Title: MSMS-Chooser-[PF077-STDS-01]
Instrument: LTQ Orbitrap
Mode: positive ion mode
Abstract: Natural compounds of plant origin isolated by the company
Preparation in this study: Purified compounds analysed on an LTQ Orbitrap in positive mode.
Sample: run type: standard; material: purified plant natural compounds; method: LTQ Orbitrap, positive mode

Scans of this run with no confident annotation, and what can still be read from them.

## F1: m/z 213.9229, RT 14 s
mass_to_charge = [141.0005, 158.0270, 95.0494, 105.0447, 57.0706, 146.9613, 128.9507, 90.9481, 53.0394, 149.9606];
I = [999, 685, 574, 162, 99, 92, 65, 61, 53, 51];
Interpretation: No confident formula. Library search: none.

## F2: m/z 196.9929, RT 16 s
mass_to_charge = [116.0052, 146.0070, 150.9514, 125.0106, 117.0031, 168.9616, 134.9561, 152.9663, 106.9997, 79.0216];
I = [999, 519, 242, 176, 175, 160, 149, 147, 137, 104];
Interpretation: Mass differences fit C2H4 to 168.9616, C2H6O to 150.9514. No confident formula. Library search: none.

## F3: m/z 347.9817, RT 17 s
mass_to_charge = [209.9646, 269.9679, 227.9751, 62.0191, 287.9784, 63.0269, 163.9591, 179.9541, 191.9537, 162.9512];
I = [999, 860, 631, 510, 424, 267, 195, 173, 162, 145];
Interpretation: Reads as inorganic or metal-containing ion.

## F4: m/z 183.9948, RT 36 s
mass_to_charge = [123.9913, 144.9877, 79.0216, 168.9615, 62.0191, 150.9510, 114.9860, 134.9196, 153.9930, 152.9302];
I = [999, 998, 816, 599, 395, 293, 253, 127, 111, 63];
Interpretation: Reads as inorganic or metal-containing ion.

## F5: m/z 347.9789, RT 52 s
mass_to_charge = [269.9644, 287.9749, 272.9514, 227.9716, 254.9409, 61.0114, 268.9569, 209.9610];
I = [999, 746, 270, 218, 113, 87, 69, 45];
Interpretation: Reads as inorganic or metal-containing ion.

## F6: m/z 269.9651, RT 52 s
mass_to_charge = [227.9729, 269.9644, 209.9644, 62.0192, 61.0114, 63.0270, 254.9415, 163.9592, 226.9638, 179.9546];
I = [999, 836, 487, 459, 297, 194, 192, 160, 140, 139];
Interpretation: Reads as inorganic or metal-containing ion.

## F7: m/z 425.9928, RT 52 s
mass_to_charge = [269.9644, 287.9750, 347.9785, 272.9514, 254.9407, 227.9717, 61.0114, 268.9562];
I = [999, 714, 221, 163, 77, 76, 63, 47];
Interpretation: Reads as inorganic or metal-containing ion.

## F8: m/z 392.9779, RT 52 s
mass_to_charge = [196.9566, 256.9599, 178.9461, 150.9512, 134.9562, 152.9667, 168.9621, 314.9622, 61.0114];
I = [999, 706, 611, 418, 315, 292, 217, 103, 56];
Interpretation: Reads as inorganic or metal-containing ion.

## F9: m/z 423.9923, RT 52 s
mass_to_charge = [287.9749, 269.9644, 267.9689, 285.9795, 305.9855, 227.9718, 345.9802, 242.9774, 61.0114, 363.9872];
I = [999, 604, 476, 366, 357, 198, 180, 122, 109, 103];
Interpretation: Reads as inorganic or metal-containing ion.

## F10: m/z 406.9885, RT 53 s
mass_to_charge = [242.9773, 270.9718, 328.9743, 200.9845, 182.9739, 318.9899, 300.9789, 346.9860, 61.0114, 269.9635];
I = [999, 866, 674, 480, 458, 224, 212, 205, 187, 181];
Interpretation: Ranked ion formulas (unconfirmed): C17H11O8S2+ 0.16. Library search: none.

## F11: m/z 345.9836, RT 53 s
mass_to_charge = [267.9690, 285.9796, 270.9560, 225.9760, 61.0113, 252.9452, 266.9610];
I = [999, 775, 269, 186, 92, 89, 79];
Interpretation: Reads as inorganic or metal-containing ion.

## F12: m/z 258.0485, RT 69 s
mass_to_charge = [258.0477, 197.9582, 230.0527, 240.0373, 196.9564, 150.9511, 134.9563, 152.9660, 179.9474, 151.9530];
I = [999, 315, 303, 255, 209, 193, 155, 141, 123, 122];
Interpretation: Reads as inorganic or metal-containing ion.

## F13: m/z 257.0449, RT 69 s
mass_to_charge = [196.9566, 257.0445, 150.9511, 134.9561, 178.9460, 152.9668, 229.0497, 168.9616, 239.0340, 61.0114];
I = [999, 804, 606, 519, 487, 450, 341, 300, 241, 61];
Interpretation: Reads as inorganic or metal-containing ion.

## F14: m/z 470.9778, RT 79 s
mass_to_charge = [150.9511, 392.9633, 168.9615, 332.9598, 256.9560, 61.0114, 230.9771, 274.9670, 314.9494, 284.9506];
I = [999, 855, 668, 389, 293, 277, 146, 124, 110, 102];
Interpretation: Reads as inorganic or metal-containing ion.

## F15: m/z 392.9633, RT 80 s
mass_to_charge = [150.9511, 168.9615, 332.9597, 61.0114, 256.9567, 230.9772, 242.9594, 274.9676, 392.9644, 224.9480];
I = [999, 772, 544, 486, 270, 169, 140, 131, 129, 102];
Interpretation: Reads as inorganic or metal-containing ion.

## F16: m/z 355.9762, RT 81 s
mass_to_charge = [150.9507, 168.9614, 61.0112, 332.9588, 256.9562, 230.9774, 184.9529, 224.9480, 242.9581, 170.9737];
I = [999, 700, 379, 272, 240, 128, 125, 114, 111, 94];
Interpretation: No confident formula. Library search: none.

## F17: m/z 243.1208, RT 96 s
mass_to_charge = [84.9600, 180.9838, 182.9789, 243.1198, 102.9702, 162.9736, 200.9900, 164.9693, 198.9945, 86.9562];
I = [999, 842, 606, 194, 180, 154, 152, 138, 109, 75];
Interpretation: Reads as inorganic or metal-containing ion.

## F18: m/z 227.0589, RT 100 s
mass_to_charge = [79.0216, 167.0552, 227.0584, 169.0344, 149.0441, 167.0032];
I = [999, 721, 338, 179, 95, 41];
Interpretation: Ranked ion formulas (unconfirmed): C7H15O6S+ 0.36. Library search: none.

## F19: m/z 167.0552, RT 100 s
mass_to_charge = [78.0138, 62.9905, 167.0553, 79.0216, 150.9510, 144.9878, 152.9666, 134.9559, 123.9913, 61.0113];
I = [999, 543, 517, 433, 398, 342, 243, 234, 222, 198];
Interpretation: Ranked ion formulas (unconfirmed): C6H15OS2+ 0.43. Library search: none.

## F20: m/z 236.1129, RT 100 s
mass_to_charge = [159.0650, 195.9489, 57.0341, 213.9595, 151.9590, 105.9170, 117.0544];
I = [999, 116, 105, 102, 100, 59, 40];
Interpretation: [M+NH4]+ of C9H14O6; a weak lead is triacetin, CC(=O)OCC(COC(C)=O)OC(C)=O or something close to it.
Candidates for C9H14O6 [M+NH4]+, with the chance of each: triacetin, CC(=O)OCC(COC(C)=O)OC(C)=O 0.44; none of these 0.56

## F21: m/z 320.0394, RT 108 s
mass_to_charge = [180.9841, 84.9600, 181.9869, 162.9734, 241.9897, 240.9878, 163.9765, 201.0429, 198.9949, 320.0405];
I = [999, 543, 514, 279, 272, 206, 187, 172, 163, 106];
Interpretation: Reads as inorganic or metal-containing ion.

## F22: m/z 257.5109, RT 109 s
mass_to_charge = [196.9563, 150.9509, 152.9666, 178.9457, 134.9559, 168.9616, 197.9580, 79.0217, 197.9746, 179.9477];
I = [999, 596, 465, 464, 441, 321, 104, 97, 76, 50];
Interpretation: Reads as inorganic or metal-containing ion.

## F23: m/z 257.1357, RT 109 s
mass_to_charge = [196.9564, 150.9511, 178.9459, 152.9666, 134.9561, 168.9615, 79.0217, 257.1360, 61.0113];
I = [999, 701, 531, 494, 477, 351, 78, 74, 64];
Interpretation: Reads as inorganic or metal-containing ion.

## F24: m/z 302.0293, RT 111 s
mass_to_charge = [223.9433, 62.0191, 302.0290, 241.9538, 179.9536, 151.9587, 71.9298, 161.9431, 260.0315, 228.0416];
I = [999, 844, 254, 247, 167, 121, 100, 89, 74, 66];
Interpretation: Reads as inorganic or metal-containing ion.

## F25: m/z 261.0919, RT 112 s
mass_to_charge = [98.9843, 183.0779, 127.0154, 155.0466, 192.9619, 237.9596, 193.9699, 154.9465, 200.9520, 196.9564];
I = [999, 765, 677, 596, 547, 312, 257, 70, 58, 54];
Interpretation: Ranked ion formulas (unconfirmed): C13H18NaO2S+ 0.09. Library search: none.

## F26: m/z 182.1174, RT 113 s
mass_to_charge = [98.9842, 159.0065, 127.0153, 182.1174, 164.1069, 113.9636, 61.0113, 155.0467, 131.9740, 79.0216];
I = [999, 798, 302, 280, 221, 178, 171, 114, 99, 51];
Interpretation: Mass differences fit H2O to 164.1069. Composition C10H16NO2+; not identified further. Some main peaks are unassigned, so the spectrum may be mixed.

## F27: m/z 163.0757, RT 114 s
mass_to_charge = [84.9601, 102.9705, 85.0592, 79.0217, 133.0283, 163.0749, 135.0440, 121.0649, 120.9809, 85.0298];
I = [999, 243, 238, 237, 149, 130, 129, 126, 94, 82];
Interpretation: Mass differences fit C2H4 to 135.0440, C2H2O to 121.0649. Ion formula probably C10H11O2+. The call may need more than this one scan.

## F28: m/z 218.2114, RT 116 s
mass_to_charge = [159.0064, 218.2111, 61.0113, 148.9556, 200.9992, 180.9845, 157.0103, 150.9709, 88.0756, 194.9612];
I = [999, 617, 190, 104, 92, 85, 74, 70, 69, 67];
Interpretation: Composition C12H28NO2+; not identified further. Some main peaks are unassigned, so the spectrum may be mixed.

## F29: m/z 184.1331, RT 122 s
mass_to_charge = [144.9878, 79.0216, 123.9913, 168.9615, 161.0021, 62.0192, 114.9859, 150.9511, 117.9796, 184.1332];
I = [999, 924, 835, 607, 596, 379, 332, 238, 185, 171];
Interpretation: Ion formula probably C10H18NO2+. This ion alone may not settle the call. Some main peaks are unassigned, so the spectrum may be mixed.

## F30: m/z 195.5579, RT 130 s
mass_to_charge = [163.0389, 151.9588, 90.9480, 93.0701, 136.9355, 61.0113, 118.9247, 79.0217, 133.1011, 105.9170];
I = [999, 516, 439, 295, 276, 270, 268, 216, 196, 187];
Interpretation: Reads as inorganic or metal-containing ion.

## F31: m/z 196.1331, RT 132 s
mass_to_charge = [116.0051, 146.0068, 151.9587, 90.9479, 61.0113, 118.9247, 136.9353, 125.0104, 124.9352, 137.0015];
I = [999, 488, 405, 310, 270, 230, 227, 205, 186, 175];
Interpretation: No confident formula. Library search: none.

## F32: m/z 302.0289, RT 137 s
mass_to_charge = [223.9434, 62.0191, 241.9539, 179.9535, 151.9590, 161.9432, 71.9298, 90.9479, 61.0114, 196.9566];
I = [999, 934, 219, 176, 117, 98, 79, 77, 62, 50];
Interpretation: Reads as inorganic or metal-containing ion.

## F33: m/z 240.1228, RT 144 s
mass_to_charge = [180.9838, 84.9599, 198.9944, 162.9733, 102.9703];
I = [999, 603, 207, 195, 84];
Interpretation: Reads as inorganic or metal-containing ion.

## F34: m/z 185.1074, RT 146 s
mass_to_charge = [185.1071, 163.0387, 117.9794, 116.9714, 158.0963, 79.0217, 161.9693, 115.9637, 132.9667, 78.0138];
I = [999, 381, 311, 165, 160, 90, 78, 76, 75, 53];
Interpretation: Mass differences fit HCN to 158.0963. Low-mass fragments fit 158.0963 C11H12N+. No confident formula. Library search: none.
